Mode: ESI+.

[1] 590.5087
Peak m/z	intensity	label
163.078	7
191.070	99	C11H11O3+
200.234	14
209.082	19	C11H13O4+
447.268	5
573.401	13
573.485	100	C37H65O4+ (NH3 lost)
Annotation: C37H68NO4+; most likely C37H64O4 as [M+NH4]+. No structure assigned. RT = 535 s.
Possible structures for C37H64O4 [M+NH4]+ (probability): CCCCCCCCCCCCCCCCCCCCCCCCCCOC(=O)C=Cc1ccc(OC)c(OC)c1 (in silico): 0.11 | something else: 0.89

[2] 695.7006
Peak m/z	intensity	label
264.268	24	C18H34N+
282.279	3
339.286	3
396.352	3
580.535	100
602.624	2
608.629	3
614.621	10	C42H80NO+ (C2H11NO2 lost)
632.631	68	C42H82NO2+ (C2H9NO lost)
633.626	2
650.642	28	C42H84NO3+ (C2H7N lost)
660.593	18
678.519	3
Annotation: Ion formula probably C44H91N2O3+. RT = 538 s

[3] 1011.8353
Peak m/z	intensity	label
184.075	2
282.277	14
308.295	13	C20H38NO+
310.310	47	C20H40NO+
587.535	29
589.555	9
604.553	2
615.574	13
645.301	2
672.619	2
726.538	12
782.561	2
910.746	8
924.734	19
951.554	4
951.619	4
951.662	3
951.766	3
967.558	3
976.765	3
976.834	2
980.624	5
994.814	100	C59H113NO8P+ (NH3 lost)
Annotation: C59H116N2O8P+; most likely C59H112NO8P as [M+NH4]+. No structure assigned. A better scan would help confirm this. RT = 542 s.
Possible structures for C59H112NO8P [M+NH4]+ (probability): CCCCCC=CCC=CCCCCCCCC(=O)OC(COCCCCCCCCCCCCCCCCCC)COP(=O)(O)OCCNC(=O)CCCCCCCC=CCCCCCCCC: 0.17 | something else: 0.83

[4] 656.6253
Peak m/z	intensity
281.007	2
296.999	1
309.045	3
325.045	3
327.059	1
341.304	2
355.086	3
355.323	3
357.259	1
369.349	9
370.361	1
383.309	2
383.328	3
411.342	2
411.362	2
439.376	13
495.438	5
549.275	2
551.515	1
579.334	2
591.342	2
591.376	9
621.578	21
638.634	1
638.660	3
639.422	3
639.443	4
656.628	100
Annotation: The ion is C42H83NNaO2+. Another ion of the same compound would help confirm this. RT = 546 s

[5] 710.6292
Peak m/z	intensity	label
339.295	2	C24H37N+•
367.337	2	C27H43+
369.349	14	C27H45+
372.359	1
395.366	7
409.330	4	C25H45O4+
411.346	17	C25H47O4+
437.361	16	C27H49O4+
439.378	5	C27H51O4+
465.389	4
493.425	2	C31H57O4+
495.427	2
523.471	6	C33H63O4+
549.487	5	C35H65O4+
551.504	1	C35H67O4+
577.513	13
577.537	4	C41H69O+
605.542	4	C38H71NO4+•
647.566	2	C41H75O5+ (C2H9NO lost)
669.232	3
675.565	2
675.602	5
675.630	11
692.626	2
692.686	3
693.600	1	C43H81O6+ (NH3 lost)
693.633	1
710.633	100	precursor
Annotation: Ion formula probably C43H84NO6+. Class: Glycerolipids. RT = 557 s

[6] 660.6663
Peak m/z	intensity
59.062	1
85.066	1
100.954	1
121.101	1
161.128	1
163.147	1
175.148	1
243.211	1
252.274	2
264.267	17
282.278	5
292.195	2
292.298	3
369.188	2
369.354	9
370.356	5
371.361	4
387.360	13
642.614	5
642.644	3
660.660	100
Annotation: Small ions: 121.101 C9H13+, 85.066 C5H9O+. RT = 561 s

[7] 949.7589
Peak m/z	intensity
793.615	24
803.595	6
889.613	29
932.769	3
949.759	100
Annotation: Ion formula probably C59H101N2O7+. Another ion of the same compound would help confirm this. RT = 567 s

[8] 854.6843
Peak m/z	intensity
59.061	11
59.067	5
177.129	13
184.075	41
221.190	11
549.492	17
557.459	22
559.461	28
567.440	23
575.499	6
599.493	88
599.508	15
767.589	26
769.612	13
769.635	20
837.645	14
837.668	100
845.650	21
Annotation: Losses from the precursor: NH3 to 837.668. Small ions: 59.061 C2H7N2+. RT = 575 s

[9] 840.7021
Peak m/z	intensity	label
259.205	1	C18H27O+
261.220	1	C18H29O+
311.255	1
337.273	1	C21H37O3+
519.437	6
541.422	1	C35H57O4+
543.439	10	C35H59O4+
545.452	13
547.469	6	C35H63O4+
569.453	5	C37H61O4+
571.469	3	C37H63O4+
573.485	4	C37H65O4+
595.470	5	C39H63O4+
597.484	6	C39H65O4+
599.500	9	C39H67O4+
601.517	2	C39H69O4+
623.499	1
625.516	1	C41H69O4+
782.561	1
805.664	2
823.675	11
837.996	1
840.703	100	precursor
Annotation: Ion formula probably C53H94NO6+. RT = 577 s

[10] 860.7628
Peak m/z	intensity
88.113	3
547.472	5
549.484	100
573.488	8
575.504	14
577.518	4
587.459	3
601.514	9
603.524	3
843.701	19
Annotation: The ion is C54H102NO6+. A better scan would help confirm this. RT = 582 s

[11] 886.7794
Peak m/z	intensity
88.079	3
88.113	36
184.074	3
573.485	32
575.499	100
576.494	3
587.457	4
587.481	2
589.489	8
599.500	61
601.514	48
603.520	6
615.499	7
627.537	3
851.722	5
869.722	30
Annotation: The ion is C56H104NO6+. RT = 582 s

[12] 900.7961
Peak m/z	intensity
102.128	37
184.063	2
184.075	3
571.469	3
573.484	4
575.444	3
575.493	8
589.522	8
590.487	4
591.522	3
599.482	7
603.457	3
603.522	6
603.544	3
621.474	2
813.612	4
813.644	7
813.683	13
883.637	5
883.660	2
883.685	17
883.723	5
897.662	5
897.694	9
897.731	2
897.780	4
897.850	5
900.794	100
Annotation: Ion formula probably C57H106NO6+. RT = 585 s

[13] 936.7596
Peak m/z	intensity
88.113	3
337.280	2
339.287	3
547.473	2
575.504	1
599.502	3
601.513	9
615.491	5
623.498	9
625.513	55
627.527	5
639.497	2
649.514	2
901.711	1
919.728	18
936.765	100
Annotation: Ion formula probably C59H102NO7+. RT = 585 s

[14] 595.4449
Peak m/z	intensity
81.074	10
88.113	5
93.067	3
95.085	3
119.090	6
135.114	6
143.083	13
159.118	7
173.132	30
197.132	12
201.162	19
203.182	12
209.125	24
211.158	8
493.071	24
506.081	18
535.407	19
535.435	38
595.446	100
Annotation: Small ions: 159.118 C12H15+, 88.113 C5H14N+. RT = 586 s

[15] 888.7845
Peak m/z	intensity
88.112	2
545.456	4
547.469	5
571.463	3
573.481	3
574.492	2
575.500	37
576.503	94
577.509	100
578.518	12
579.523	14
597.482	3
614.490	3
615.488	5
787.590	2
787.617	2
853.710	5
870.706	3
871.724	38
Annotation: Ion formula probably C56H104NO6+. The selected precursor is its M+2 isotope peak. RT = 588 s

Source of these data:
Organism: Homo sapiens
Run details: material: plasma; clinical group: control
Title: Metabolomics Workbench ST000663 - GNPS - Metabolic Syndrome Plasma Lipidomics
